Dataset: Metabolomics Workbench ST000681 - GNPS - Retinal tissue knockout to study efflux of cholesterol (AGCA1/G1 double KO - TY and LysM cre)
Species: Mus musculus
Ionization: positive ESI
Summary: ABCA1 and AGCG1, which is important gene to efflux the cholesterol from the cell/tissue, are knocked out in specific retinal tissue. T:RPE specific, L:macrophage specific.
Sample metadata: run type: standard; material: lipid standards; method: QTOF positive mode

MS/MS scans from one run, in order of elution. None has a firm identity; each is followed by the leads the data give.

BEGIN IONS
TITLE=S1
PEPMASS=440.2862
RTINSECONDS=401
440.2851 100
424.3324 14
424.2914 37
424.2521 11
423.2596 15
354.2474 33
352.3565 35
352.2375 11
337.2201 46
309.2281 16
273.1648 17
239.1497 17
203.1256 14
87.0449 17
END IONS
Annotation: Mass differences fit NH3 to 423.2596. No formula scored well. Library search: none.

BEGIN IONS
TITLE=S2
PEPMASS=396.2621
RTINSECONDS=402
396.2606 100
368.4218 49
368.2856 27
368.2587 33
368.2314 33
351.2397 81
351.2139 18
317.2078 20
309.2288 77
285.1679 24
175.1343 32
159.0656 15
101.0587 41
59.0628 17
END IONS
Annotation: Mass differences fit C2H4 to 368.2314, CH3NO to 351.2397. No formula scored well. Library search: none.

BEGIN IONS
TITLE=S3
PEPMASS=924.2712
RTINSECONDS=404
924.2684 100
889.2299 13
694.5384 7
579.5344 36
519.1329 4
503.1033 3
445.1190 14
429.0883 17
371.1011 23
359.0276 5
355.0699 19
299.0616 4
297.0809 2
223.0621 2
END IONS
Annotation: Likely siloxane background ion. A better scan would help confirm this. Estimated probability 0.93.
